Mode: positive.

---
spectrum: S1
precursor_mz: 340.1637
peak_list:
  91.052: 0.05  # C7H7+
  103.053: 0.05  # C8H7+
  110.072: 0.05  # C5H8N3+
  111.079: 0.05
  115.050: 0.09  # C4H7N2O2+
  120.080: 0.05  # C8H10N+
  124.095: 0.05
  129.066: 0.07  # C5H9N2O2+
  136.117: 0.05
  146.032: 0.07
  149.028: 0.06
  154.066: 0.07  # C11H8N+ loss of C8H14N2O3
  164.075: 0.05
  166.093: 0.05
  173.071: 0.05  # C10H9N2O+ loss of C9H13NO2
  181.076: 0.84  # C12H9N2+ loss of C7H13NO3
  182.079: 0.25
  185.073: 0.06  # C11H9N2O+ loss of C8H13NO2
  186.124: 0.05  # C8H16N3O2+ loss of C11H6O
  186.149: 0.05
  199.087: 1.00  # C12H11N2O+ loss of C7H11NO2
  200.089: 0.14
  201.091: 0.05
  209.072: 0.35  # C13H9N2O+ loss of C6H13NO2
  210.071: 0.07
  212.042: 0.05
  222.134: 0.05
  227.082: 0.19  # C13H11N2O2+ loss of C6H11NO
  228.083: 0.06
  234.087: 0.05  # C11H12N3O3+ loss of C8H10
  247.176: 0.06
  266.174: 0.06
  280.143: 0.12  # C17H18N3O+ loss of C2H4O2
  310.230: 0.06
  320.259: 0.05
  340.159: 0.15
Result: Likely formula C19H21N3O3 ([M+H]+, ion C19H22N3O3+). RT 5.0 min.

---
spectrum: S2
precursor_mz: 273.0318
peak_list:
  86.103: 0.03
  89.039: 0.03
  94.028: 0.04
  97.076: 0.03
  98.026: 0.03
  103.053: 0.03
  105.069: 0.18
  105.087: 0.03
  107.089: 0.04
  110.072: 0.05
  111.045: 0.03
  111.985: 0.21  # C4H2NOS+ loss of C9H7NO2
  115.089: 0.03
  116.050: 0.17  # C8H6N+ loss of C5H3NO3S
  117.052: 0.05
  125.073: 0.03
  129.996: 0.04
  141.100: 0.05
  144.044: 1.00  # C9H6NO+ loss of C4H3NO2S
  145.048: 0.13
  152.082: 0.03
  157.094: 0.06
  158.087: 0.04
  169.068: 0.03
  172.074: 0.04
  175.091: 0.04
  182.080: 0.03
  195.061: 0.03
  201.138: 0.11
  202.145: 0.04
  215.151: 0.04
  228.015: 0.03
  235.153: 0.03
  241.138: 0.03
  243.192: 0.03
  271.214: 0.21
Result: Tentative composition C13H9N2O3S+. Class: Indoles and derivatives. RT 4.6 min.
Ranked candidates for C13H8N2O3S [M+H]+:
  Indolokine A5, O=C(O)c1csc(C(=O)c2c[nH]c3ccccc23)n1, p=0.44
  1H-indole-3-carbonyl 1,3-thiazole-4-carboxylate, O=C(OC(=O)c1c[nH]c2ccccc12)c1cscn1, p=0.08
  other, p=0.48

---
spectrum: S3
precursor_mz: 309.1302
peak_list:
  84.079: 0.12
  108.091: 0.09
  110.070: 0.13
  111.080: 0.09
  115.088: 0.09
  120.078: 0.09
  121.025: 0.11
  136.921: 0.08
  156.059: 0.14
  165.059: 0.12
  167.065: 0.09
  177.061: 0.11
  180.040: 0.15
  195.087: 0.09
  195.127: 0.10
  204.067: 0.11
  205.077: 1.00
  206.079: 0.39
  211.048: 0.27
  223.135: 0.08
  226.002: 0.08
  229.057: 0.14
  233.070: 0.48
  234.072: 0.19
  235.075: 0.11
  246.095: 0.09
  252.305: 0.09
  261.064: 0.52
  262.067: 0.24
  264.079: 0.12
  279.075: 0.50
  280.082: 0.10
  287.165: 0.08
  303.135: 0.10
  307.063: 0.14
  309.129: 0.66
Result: Fragments with one fitting formula: 115.088 C5H11N2O+, 84.079 C5H10N+. RT 5.2 min.

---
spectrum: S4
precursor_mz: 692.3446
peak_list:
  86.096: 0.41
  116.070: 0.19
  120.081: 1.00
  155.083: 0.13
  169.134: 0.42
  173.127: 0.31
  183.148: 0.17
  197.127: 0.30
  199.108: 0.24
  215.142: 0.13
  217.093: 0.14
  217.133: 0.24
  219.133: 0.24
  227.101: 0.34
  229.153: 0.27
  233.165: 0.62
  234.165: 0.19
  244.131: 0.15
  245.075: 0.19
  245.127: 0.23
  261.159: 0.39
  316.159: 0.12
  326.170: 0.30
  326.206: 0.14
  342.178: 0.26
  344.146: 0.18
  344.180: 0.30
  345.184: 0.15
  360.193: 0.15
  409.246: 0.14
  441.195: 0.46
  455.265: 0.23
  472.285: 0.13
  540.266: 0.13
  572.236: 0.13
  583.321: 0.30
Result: Fragments with one fitting formula: 116.070 C5H10NO2+, 86.096 C5H12N+. RT 4.6 min.

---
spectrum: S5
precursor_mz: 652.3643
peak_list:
  116.071: 0.04  # C5H10NO2+
  129.102: 0.05  # C6H13N2O+
  157.097: 0.07  # C7H13N2O2+
  181.097: 0.06  # C9H13N2O2+
  183.148: 0.05
  185.093: 0.04  # C8H13N2O3+
  195.112: 0.04
  203.100: 0.05
  208.108: 0.20  # C10H14N3O2+
  209.092: 0.09  # C10H13N2O3+
  211.143: 0.08
  213.124: 0.31  # C10H17N2O3+
  214.127: 0.05
  215.136: 0.04
  217.118: 0.41
  218.122: 0.05
  226.118: 0.12  # C10H16N3O3+
  227.104: 0.04
  244.130: 0.06
  263.137: 0.04
  276.169: 0.04
  296.158: 0.04
  314.170: 1.00
  315.173: 0.23
  316.174: 0.05
  321.192: 0.11
  322.176: 0.19
  339.202: 0.19
  340.203: 0.04
  411.189: 0.04  # C18H27N4O7+
  419.229: 0.06
  427.253: 0.04
  524.272: 0.05
  634.354: 0.17  # C30H48N7O8+ loss of H2O
  635.354: 0.10
  652.365: 0.23  # C30H50N7O9+ precursor
Result: Likely formula C30H49N7O9 ([M+H]+, ion C30H50N7O9+). Class: Polypeptides. RT 2.3 min.
Ranked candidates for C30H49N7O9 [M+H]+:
  CC(C)CC(NC(=O)C1CCCN1C(=O)C(N)CCC(N)=O)C(=O)N1CCCC1C(=O)N1CCCC1C(=O)NC(C(=O)O)C(C)O (in silico), p=0.13
  other, p=0.87

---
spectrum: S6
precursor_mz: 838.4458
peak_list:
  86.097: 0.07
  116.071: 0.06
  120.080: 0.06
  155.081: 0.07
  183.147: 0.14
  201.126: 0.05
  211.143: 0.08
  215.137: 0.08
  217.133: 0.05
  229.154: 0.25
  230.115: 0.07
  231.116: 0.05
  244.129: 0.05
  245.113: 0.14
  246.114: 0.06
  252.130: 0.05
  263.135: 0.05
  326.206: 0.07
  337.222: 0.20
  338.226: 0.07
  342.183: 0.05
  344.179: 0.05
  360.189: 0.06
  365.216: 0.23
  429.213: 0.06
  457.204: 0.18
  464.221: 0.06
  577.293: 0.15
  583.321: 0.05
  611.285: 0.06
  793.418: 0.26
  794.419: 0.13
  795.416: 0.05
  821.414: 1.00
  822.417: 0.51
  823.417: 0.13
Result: Neutral losses: NH3 to 821.414. Fragments with one fitting formula: 116.071 C5H10NO2+, 86.097 C5H12N+. RT 4.5 min.

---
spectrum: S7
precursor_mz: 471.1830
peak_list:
  109.025: 0.02
  110.071: 0.05
  116.071: 0.04
  123.117: 0.03
  129.100: 0.04
  144.046: 0.03
  158.060: 0.03
  183.149: 0.03
  185.071: 0.03
  195.063: 0.50  # C8H12NaO4+
  195.145: 0.02
  196.065: 0.05
  202.106: 0.04
  210.220: 0.05
  213.073: 0.41  # C8H14NaO5+
  214.080: 0.05
  242.122: 0.03
  261.110: 0.03
  281.099: 0.86
  282.102: 0.18
  283.106: 0.03
  292.105: 0.03
  299.108: 0.64  # C12H20NaO7+ loss of C8H12O4
  300.112: 0.10
  301.119: 0.04
  325.128: 0.03
  331.189: 0.04  # C18H28NaO4+ loss of C2H4O7
  338.115: 0.03
  345.168: 0.03
  367.134: 0.42  # C16H24NaO8+ loss of C4H8O3
  368.142: 0.06
  371.215: 0.06
  385.146: 0.36
  386.151: 0.06
  392.168: 0.02
  471.182: 1.00  # C20H32NaO11+ precursor
Result: [M+Na]+ of C20H32O11, probably CC(O)CC(=O)OC(C)CC(=O)OC(C)CC(=O)OC(C)CC(=O)OC(C)CC(=O)O. Class: Carboxylic acids and derivatives. RT 4.6 min.
Ranked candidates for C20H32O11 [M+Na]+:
  CC(O)CC(=O)OC(C)CC(=O)OC(C)CC(=O)OC(C)CC(=O)OC(C)CC(=O)O, p=0.75
  other, p=0.25

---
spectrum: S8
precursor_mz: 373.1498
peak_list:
  86.098: 0.05  # C5H12N+
  91.055: 0.10  # C7H7+
  106.066: 0.23  # C7H8N+
  118.064: 0.23  # C8H8N+
  120.059: 0.05
  120.079: 0.03
  132.080: 0.08  # C9H10N+
  157.064: 0.04
  160.114: 0.04  # C11H14N+
  169.072: 0.05  # C6H9N4O2+
  171.055: 0.03
  174.127: 1.00  # C12H16N+ loss of C6H5N3O5
  186.066: 0.06  # C10H8N3O+ loss of C8H13NO4
  197.059: 0.14  # C13H9O2+ loss of C5H12N4O3
  198.066: 0.58  # C11H8N3O+ loss of C7H13NO4
  199.070: 0.08
  214.061: 0.38  # C11H8N3O2+ loss of C7H13NO3
  216.076: 0.05  # C11H10N3O2+ loss of C7H11NO3
  217.134: 0.35  # C13H17N2O+ loss of C5H4N2O4
  231.148: 0.31  # C14H19N2O+ loss of C4H2N2O4
  232.072: 0.16  # C11H10N3O3+ loss of C7H11NO2
  233.139: 0.06  # C12H17N4O+ loss of C6H4O4
  242.055: 0.06  # C12H8N3O3+ loss of C6H13NO2
  243.062: 0.05
  258.154: 0.04
  259.144: 0.10  # C15H19N2O2+ loss of C3H2N2O3
  260.066: 0.04
  263.138: 0.53  # C14H19N2O3+ loss of C4H2N2O2
  268.093: 0.04
  309.132: 0.05
  311.146: 0.04
  312.084: 0.03
  327.144: 0.05  # C17H19N4O3+ loss of CH2O2
  330.119: 0.04
  355.137: 0.33  # C18H19N4O4+ loss of H2O
  356.142: 0.08
Result: Tentative composition C18H21N4O5+. RT 4.2 min.

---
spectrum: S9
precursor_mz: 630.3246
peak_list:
  120.081: 0.02
  127.087: 0.02
  129.102: 0.05  # C6H13N2O+
  130.050: 0.02
  147.077: 0.13  # C5H11N2O3+
  155.082: 0.11  # C7H11N2O2+
  186.124: 0.09  # C8H16N3O2+
  187.071: 0.04
  197.129: 0.02
  215.139: 0.03
  222.124: 0.03
  227.103: 0.05
  240.135: 0.06  # C11H18N3O3+
  243.134: 0.08
  244.130: 1.00
  245.132: 0.13
  256.130: 0.03
  261.144: 0.02
  284.124: 0.21
  285.127: 0.03
  302.134: 0.05
  318.166: 0.03
  337.186: 0.02
  359.206: 0.02
  369.193: 0.05
  387.202: 0.06
  391.197: 0.07
  397.209: 0.02
  415.219: 0.47
  416.221: 0.09
  484.255: 0.02
  630.324: 0.22  # C30H44N7O8+ precursor
Result: Likely formula C30H43N7O8 ([M+H]+, ion C30H44N7O8+). This scan alone may not settle the call. RT 2.8 min.
Ranked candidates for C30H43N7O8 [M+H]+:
  NCCCCC(NC(=O)C1CCC(=O)N1)C(=O)NC(Cc1ccccc1)C(=O)N1CCCC1C(=O)NC(CCC(N)=O)C(=O)O (in silico), p=0.17
  other, p=0.83

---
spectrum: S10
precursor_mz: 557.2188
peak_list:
  110.074: 0.02
  120.080: 0.01
  127.036: 0.02
  129.104: 0.01
  158.091: 0.01
  183.151: 0.01
  195.062: 0.19  # C8H12NaO4+
  196.064: 0.04
  213.074: 0.15
  229.151: 0.01
  252.073: 0.01
  257.136: 0.01
  264.115: 0.04
  281.099: 0.55
  281.141: 0.02  # C15H21O5+
  282.104: 0.10
  283.105: 0.03
  292.108: 0.02
  293.125: 0.02
  299.109: 0.37
  300.111: 0.05
  310.113: 0.02
  360.188: 0.02
  367.135: 0.48
  368.139: 0.09
  369.141: 0.01
  385.146: 0.24
  386.146: 0.05
  400.203: 0.02
  453.170: 0.23  # C20H30NaO10+ loss of C4H8O3
  453.276: 0.02
  454.174: 0.06
  455.173: 0.02
  471.180: 0.19  # C20H32NaO11+ loss of C4H6O2
  472.185: 0.09
  557.218: 1.00  # C24H38NaO13+ precursor
Result: [M+Na]+ of C24H38O13, probably CC(O)CC(=O)OC(C)CC(=O)OC(C)CC(=O)OC(C)CC(=O)OC(C)CC(=O)OC(C)CC(=O)O. Class: Carboxylic acids and derivatives. RT 5.0 min.
Ranked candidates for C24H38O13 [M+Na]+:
  CC(O)CC(=O)OC(C)CC(=O)OC(C)CC(=O)OC(C)CC(=O)OC(C)CC(=O)OC(C)CC(=O)O, p=0.77
  other, p=0.23

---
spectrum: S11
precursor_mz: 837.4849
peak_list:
  155.081: 0.12  # C7H11N2O2+
  183.149: 0.15  # C10H19N2O+
  211.145: 0.07  # C11H19N2O2+
  213.122: 0.03
  215.140: 0.03
  217.133: 0.13  # C13H17N2O+
  218.137: 0.03
  229.155: 0.40  # C11H21N2O3+
  230.115: 0.05
  230.157: 0.08
  240.169: 0.03
  245.127: 0.17
  252.134: 0.15  # C12H18N3O3+
  326.206: 0.26
  327.210: 0.08
  337.223: 0.55
  338.226: 0.09
  342.179: 0.05
  365.218: 0.79
  366.221: 0.15
  399.202: 0.09
  439.290: 0.06
  462.269: 0.04
  496.314: 0.03
  509.272: 0.04
  512.284: 0.04
  581.342: 0.07
  582.345: 0.03
  593.364: 1.00
  594.367: 0.33
  595.371: 0.08
  609.338: 0.29
  610.342: 0.10
  740.430: 0.06
  741.436: 0.03
  837.484: 0.87  # C43H65N8O9+ precursor
Result: Tentative composition C43H65N8O9+. This ion alone may not settle the call. RT 4.1 min.

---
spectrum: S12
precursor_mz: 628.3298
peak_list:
  127.087: 0.04  # C6H11N2O+
  129.103: 0.05  # C6H13N2O+
  147.076: 0.12  # C5H11N2O3+
  155.082: 0.23  # C7H11N2O2+
  173.128: 0.04
  186.124: 0.14  # C8H16N3O2+
  187.072: 0.08
  197.129: 0.10  # C10H17N2O2+
  211.144: 0.04  # C11H19N2O2+
  214.119: 0.05  # C9H16N3O3+
  215.139: 0.34  # C10H19N2O3+
  216.142: 0.04
  217.119: 0.10
  227.106: 0.07
  240.134: 0.05  # C11H18N3O3+
  243.133: 0.15
  244.130: 1.00
  245.131: 0.09
  256.128: 0.05
  261.144: 0.05
  268.166: 0.04
  272.160: 0.10
  284.124: 0.37
  285.127: 0.06
  302.134: 0.04
  312.191: 0.04
  318.165: 0.09
  329.182: 0.05
  369.193: 0.06  # C19H29O7+
  385.244: 0.13
  387.202: 0.06
  391.197: 0.08
  397.208: 0.05
  411.260: 0.05
  415.219: 0.78
  416.221: 0.16
Result: Likely formula C27H45N7O10 ([M+H]+, ion C27H46N7O10+). This scan alone may not settle the call. RT 2.7 min.

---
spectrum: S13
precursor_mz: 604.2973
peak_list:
  116.071: 0.13  # C5H10NO2+
  129.104: 0.11  # C6H13N2O+
  130.049: 0.10  # C5H8NO3+
  136.076: 0.37  # C8H10NO+
  147.076: 0.18  # C5H11N2O3+
  169.134: 0.44  # C9H17N2O+
  185.090: 0.09
  187.072: 0.10  # C7H11N2O4+
  197.128: 0.53  # C10H17N2O2+
  198.129: 0.11
  201.123: 0.15  # C9H17N2O3+
  203.101: 0.25
  213.122: 0.16
  215.139: 0.10  # C10H19N2O3+
  217.080: 0.19
  227.102: 0.48  # C10H15N2O4+
  229.119: 0.19  # C10H17N2O4+
  229.152: 0.09  # C11H21N2O3+
  231.097: 0.17  # C9H15N2O5+
  233.128: 0.34  # C13H17N2O2+
  243.133: 0.18  # C11H19N2O4+
  244.129: 1.00  # C10H18N3O4+
  245.076: 0.28
  245.132: 0.18
  261.122: 0.64
  262.125: 0.10
  263.139: 0.15  # C14H19N2O3+
  326.170: 0.34
  327.173: 0.11
  360.191: 0.19
  407.194: 0.14
  441.231: 0.09
  461.238: 0.11  # C23H33N4O6+ loss of C6H9NO3
  489.232: 0.39  # C24H33N4O7+ loss of C5H9NO2
  490.234: 0.09
  604.299: 0.27  # C29H42N5O9+ precursor
Result: Likely beta-casochemotide-1, CC(C)C(NC(=O)C1CCCN1C(=O)C(N)Cc1ccc(O)cc1)C(=O)NC(CCC(=O)O)C(=O)N1CCCC1C(=O)O or a close isomer (C29H41N5O9, [M+H]+). Class: Polypeptides. RT 2.2 min.
Ranked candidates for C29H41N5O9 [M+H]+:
  beta-casochemotide-1, CC(C)C(NC(=O)C1CCCN1C(=O)C(N)Cc1ccc(O)cc1)C(=O)NC(CCC(=O)O)C(=O)N1CCCC1C(=O)O, p=0.71
  other, p=0.29

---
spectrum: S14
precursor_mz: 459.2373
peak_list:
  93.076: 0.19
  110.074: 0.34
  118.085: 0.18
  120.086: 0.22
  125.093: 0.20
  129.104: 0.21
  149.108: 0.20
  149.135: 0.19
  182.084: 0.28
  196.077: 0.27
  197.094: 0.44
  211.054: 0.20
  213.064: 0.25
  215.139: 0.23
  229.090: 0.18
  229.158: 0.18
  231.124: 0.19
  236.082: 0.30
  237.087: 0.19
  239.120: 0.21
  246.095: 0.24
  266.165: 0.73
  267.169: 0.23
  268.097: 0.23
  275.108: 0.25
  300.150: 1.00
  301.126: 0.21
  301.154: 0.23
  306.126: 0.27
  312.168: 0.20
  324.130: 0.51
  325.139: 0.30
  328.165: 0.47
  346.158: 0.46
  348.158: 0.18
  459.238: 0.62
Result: Fragments with one fitting formula: 118.085 C5H12NO2+. RT 4.9 min.

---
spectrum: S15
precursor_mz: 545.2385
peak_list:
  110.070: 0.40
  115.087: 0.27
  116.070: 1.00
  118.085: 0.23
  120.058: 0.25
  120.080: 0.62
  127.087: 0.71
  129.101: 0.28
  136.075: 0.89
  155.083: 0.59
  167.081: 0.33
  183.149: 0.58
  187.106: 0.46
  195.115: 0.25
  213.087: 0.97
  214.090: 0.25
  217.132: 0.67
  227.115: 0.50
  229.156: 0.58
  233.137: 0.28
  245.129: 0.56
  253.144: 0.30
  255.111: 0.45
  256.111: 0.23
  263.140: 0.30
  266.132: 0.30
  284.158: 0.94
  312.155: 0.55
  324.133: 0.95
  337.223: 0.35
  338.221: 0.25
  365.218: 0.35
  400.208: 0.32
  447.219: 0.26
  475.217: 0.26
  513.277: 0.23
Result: Ranked ion formulas (unconfirmed): C33H34N2NaO4+ (100% of fragment height). Fragments with one fitting formula: 118.085 C5H12NO2+, 116.070 C5H10NO2+, 115.087 C5H11N2O+. RT 4.7 min.

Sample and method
Source given for the study: environmental samples
Acquired on: maXis
Preparation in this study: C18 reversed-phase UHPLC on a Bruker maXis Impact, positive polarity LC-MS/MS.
Setting: cave
Material: bacterial isolate
Data set: Cave Bacteria Metabolic Profiling
